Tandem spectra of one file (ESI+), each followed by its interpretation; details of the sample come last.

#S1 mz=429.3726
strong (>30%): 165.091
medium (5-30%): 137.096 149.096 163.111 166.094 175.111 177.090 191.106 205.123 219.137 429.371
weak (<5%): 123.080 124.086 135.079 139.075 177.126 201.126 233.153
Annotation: Tentative composition C29H49O2+. Estimated probability 0.58. Retention time: 10.5 min.
Fragment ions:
137.096: C9H13O+
149.096: C10H13O+
163.111: C11H15O+
165.091: C10H13O2+
175.111: C12H15O+
177.090: C11H13O2+
191.106: C12H15O2+
219.137: C14H19O2+
429.371: precursor
Possible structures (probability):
Cc1c(C)c2c(c(C)c1O)C=CC(C)(CCCC(C)CCCC(C)CCCC(C)C)O2 as [M+H]+ (0.30)
Tocopherylquinone, CC1=C(C)C(=O)C(CCC(C)(O)CCCC(C)CCCC(C)CCCC(C)C)=C(C)C1=O as [M+H-H2O]+ (0.07)
something else (0.63)

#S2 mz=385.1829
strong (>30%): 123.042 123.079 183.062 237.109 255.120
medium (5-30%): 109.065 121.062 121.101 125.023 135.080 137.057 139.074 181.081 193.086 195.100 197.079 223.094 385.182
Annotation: Small ions: 125.023 C6H5O3+, 121.101 C9H13+, 109.065 C7H9O+. Tentative formulas, best first: C17H30NaO8+ (score 0.18, explains 84%). Retention time: 9.9 min.

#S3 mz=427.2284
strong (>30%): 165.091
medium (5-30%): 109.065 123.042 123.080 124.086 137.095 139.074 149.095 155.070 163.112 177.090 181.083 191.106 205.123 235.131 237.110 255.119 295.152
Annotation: Small ions: 124.086 C6H10N3+. Retention time: 10.5 min.

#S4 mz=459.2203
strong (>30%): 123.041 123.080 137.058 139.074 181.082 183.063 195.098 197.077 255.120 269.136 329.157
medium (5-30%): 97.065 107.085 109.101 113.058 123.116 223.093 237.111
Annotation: Tentative composition C20H36NaO10+. This ion alone may not settle the call. Estimated probability 0.84. Retention time: 10.1 min.
Fragment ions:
97.065: C6H9O+
107.085: C8H11+
109.101: C8H13+
113.058: C4H10NaO2+
123.116: C9H15+
183.063: C7H12NaO4+
223.093: C10H16NaO4+

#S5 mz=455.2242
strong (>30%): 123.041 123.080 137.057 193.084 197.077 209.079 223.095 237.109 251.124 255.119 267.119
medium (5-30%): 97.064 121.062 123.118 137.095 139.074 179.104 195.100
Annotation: Likely formula C21H36O9 ([M+Na]+, ion C21H36NaO9+). This scan alone may not settle the call. Estimated probability 0.83. Retention time: 10.2 min.
Fragment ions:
97.064: C6H9O+
121.062: C6H10NaO+
137.095: C9H13O+
139.074: C8H11O2+
179.104: C9H16NaO2+
193.084: C9H14NaO3+
223.095: C10H16NaO4+
251.124: C12H20NaO4+
267.119: C12H20NaO5+ loss of C9H16O4

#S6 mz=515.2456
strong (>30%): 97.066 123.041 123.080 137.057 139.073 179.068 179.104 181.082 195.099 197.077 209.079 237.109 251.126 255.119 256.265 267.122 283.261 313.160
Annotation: Tentative composition C21H35N6O9+. This spectrum alone may not be enough to confirm it. Estimated probability 0.74. Retention time: 10.3 min.
Fragment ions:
179.068: C6H7N6O+
179.104: C7H11N6+
251.126: C14H19O4+
267.122: C14H19O5+

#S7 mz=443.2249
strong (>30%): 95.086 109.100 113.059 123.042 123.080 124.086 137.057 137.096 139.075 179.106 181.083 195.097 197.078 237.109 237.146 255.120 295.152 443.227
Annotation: Tentative composition C20H36NaO9+. This scan alone may not settle the call. Estimated probability 0.72. Retention time: 10.5 min.
Fragment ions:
109.100: C8H13+
113.059: C6H9O2+
137.096: C9H13O+
139.075: C8H11O2+
179.106: C11H15O2+
237.146: C12H22NaO3+
295.152: C14H24NaO5+ loss of C6H12O4
443.227: precursor

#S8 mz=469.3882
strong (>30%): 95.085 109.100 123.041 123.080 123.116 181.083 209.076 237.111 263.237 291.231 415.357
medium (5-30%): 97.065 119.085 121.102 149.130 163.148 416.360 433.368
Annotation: Tentative composition C28H53O5+. Estimated probability 0.52. Retention time: 8.9 min.
Fragment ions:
95.085: C7H11+
97.065: C6H9O+
109.100: C8H13+
119.085: C9H11+
121.102: C9H13+
123.116: C9H15+
163.148: C12H19+
263.237: C18H31O+
415.357: C28H47O2+ loss of 3 H2O
433.368: C28H49O3+ loss of 2 H2O
Possible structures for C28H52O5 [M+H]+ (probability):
CC(CCCC(C)(O)CCCC(C)C(=O)O)CCCC1(C)CCC2CC(O)C(C)C(C)C2O1 (0.25)
something else (0.75)

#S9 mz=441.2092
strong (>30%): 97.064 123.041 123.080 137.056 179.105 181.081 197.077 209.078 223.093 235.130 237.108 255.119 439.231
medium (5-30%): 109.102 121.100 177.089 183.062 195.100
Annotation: Likely formula C20H34O9 ([M+Na]+, ion C20H34NaO9+). This scan alone may not settle the call. Estimated probability 0.81. Retention time: 10.0 min.
Fragment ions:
109.102: C8H13+
121.100: C9H13+
177.089: C9H14NaO2+
179.105: C9H16NaO2+
183.062: C7H12NaO4+
223.093: C10H16NaO4+
235.130: C12H20NaO3+

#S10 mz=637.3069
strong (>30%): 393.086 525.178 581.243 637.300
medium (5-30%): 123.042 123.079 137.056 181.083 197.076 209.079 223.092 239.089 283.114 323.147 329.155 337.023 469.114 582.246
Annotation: Neutral losses: C4H8 to 581.243. Tentative formulas, best first: C27H50NaO15+ (score 0.12, explains 96%). Retention time: 8.7 min.

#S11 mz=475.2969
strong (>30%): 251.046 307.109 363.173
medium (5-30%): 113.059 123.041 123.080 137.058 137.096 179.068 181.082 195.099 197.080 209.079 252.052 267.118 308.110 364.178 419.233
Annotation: Likely formula C28H43O4P ([M+H]+, ion C28H44O4P+). Estimated probability 0.74. Retention time: 8.4 min.
Fragment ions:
137.096: C9H13O+
251.046: C12H12O4P+
307.109: C16H20O4P+ loss of C12H24
363.173: C20H28O4P+ loss of C8H16
419.233: C24H36O4P+ loss of C4H8
Possible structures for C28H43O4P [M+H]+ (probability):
CC(C)(C)CC(C)(C)c1ccc(OP(=O)(O)Oc2ccc(C(C)(C)CC(C)(C)C)cc2)cc1 (0.34)
bis(2,4-ditert-butylphenyl) hydrogen phosphate, CC(C)(C)c1ccc(OP(=O)(O)Oc2ccc(C(C)(C)C)cc2C(C)(C)C)c(C(C)(C)C)c1 (0.11)
bis(4-tert-butylphenyl) 2-ethylhexyl phosphate, CCCCC(CC)COP(=O)(Oc1ccc(C(C)(C)C)cc1)Oc1ccc(C(C)(C)C)cc1 (0.08)
2-hexyldecyl diphenyl phosphate, CCCCCCCCC(CCCCCC)COP(=O)(Oc1ccccc1)Oc1ccccc1 (0.07)
bis(4-octylphenyl) hydrogen phosphate, CCCCCCCCc1ccc(OP(=O)(O)Oc2ccc(CCCCCCCC)cc2)cc1 (0.06)
something else (0.34)

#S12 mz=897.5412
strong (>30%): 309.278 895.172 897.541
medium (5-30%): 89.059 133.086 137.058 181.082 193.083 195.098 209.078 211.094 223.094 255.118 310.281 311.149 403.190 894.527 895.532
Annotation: Small ions: 133.086 C6H13O3+, 89.059 C4H9O2+. Retention time: 8.1 min.

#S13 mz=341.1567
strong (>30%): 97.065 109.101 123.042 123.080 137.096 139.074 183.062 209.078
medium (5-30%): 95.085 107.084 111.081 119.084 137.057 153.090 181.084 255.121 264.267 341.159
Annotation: Likely formula C15H26O7 ([M+Na]+, ion C15H26NaO7+). This scan alone may not settle the call. Estimated probability 0.74. Retention time: 10.0 min.
Fragment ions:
95.085: C7H11+
97.065: C6H9O+
107.084: C8H11+
109.101: C8H13+
111.081: C7H11O+
137.096: C9H13O+
153.090: C9H13O2+ loss of C6H13NaO5
183.062: C7H12NaO4+ loss of C8H14O3
341.159: precursor

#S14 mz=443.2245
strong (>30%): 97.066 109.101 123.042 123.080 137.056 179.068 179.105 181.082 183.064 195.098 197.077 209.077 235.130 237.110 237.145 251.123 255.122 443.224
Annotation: Likely formula C20H36O9 ([M+Na]+, ion C20H36NaO9+). Estimated probability 0.72. Retention time: 9.4 min.
Fragment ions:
97.066: C6H9O+
109.101: C8H13+
179.068: C8H12NaO3+
179.105: C9H16NaO2+
183.064: C9H11O4+
235.130: C12H20NaO3+
237.145: C12H22NaO3+
251.123: C12H20NaO4+ loss of C8H16O5
443.224: precursor

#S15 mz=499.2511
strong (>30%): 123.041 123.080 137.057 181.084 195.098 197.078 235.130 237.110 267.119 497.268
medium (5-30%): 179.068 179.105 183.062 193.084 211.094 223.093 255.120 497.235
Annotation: Tentative composition C23H40NaO10+. This scan alone may not settle the call. Estimated probability 0.68. Retention time: 9.6 min.
Fragment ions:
179.068: C8H12NaO3+
179.105: C11H15O2+
183.062: C7H12NaO4+
193.084: C9H14NaO3+
211.094: C9H16NaO4+
223.093: C10H16NaO4+
235.130: C12H20NaO3+
267.119: C12H20NaO5+

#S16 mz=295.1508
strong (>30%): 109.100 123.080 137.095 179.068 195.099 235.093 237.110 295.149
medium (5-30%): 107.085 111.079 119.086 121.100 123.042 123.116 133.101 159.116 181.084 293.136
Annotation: Tentative composition C14H24NaO5+. This scan alone may not settle the call. Estimated probability 0.75. Retention time: 10.5 min.
Fragment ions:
107.085: C8H11+ loss of C6H13NaO5
109.100: C8H13+ loss of C6H11NaO5
111.079: C7H11O+ loss of C7H13NaO4
119.086: C9H11+ loss of C5H13NaO5
121.100: C9H13+ loss of C5H11NaO5
123.116: C9H15+ loss of C5H9NaO5
133.101: C10H13+ loss of C4H11NaO5
159.116: C12H15+ loss of C2H9NaO5
235.093: C11H16NaO4+ loss of C3H8O
295.149: precursor
Possible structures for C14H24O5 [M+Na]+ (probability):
1,2-bis[(4S)-2,2-dimethyl-1,3-dioxolan-4-yl]but-3-en-2-ol, C=CC(O)(CC1COC(C)(C)O1)C1COC(C)(C)O1 (0.10)
something else (0.90)

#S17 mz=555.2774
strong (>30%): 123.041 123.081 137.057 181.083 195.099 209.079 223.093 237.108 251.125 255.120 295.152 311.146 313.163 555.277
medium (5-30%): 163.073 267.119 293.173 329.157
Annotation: Tentative formulas, best first: C26H44NaO11+ (score 0.29, explains 96%). Retention time: 9.5 min.

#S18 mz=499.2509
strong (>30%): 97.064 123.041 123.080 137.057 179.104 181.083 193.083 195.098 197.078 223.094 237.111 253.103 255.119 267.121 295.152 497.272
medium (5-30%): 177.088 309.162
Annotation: Tentative composition C23H40NaO10+. Estimated probability 0.56. Retention time: 10.1 min.
Fragment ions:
97.064: C6H9O+
177.088: C9H14NaO2+
179.104: C9H16NaO2+
193.083: C9H14NaO3+
223.094: C10H16NaO4+
253.103: C11H18NaO5+

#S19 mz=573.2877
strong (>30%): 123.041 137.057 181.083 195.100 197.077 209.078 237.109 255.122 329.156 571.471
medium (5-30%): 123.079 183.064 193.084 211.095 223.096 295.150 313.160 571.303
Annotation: Tentative formulas, best first: C26H46NaO12+ (score 0.09, explains 85%). Retention time: 9.8 min.

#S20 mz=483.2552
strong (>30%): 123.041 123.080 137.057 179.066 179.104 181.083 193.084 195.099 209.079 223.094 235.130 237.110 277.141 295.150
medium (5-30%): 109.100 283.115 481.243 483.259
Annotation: Small ions: 109.100 C8H13+. Retention time: 10.2 min.

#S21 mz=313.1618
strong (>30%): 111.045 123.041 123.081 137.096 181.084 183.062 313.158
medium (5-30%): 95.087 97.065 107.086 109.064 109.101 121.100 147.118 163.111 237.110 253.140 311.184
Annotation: Tentative composition C14H26NaO6+. This spectrum alone may not be enough to confirm it. Estimated probability 0.62. Retention time: 10.1 min.
Fragment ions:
97.065: C6H9O+
107.086: C8H11+
109.064: C7H9O+
109.101: C8H13+
111.045: C6H7O2+
121.100: C9H13+ loss of C5H13NaO6
137.096: C9H13O+ loss of C5H13NaO5
163.111: C11H15O+ loss of C3H11NaO5
183.062: C7H12NaO4+ loss of C7H14O2
253.140: C12H22NaO4+ loss of C2H4O2
313.158: precursor

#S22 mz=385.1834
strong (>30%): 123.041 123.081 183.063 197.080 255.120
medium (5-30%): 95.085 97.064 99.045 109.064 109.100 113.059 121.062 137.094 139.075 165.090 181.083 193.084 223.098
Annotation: Small ions: 109.100 C8H13+, 95.085 C7H11+. Retention time: 9.3 min.

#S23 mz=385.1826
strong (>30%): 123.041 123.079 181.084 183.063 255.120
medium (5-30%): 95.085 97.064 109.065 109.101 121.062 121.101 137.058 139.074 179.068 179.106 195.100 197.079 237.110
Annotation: Tentative composition C17H30NaO8+. This scan alone may not settle the call. Estimated probability 0.72. Retention time: 10.4 min.
Fragment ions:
95.085: C7H11+
97.064: C6H9O+
109.065: C7H9O+
109.101: C8H13+
121.062: C6H10NaO+
121.101: C9H13+
139.074: C8H11O2+
179.068: C8H12NaO3+
179.106: C11H15O2+
183.063: C7H12NaO4+

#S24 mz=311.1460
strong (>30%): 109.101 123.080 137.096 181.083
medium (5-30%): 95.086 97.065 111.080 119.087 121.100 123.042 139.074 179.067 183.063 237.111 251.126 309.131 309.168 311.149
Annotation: Tentative composition C14H24NaO6+. This spectrum alone may not be enough to confirm it. Estimated probability 0.69. Retention time: 10.2 min.
Fragment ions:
95.086: C7H11+
97.065: C6H9O+
109.101: C8H13+
111.080: C7H11O+
121.100: C9H13+ loss of C5H11NaO6
137.096: C9H13O+ loss of C5H11NaO5
179.067: C8H12NaO3+ loss of C6H12O3
183.063: C7H12NaO4+ loss of C7H12O2
311.149: precursor

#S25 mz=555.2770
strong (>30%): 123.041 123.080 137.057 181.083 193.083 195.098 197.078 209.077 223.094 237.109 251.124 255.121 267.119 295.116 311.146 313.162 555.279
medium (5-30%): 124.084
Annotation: Tentative formulas, best first: C26H44NaO11+ (score 0.17, explains 92%). Retention time: 10.5 min.

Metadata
Source given for the study: Homo sapiens
MS platform: maXis
Sample: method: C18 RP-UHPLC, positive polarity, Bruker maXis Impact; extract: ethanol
Title: CIAO C18-LC-MS/MS Positive Polarity
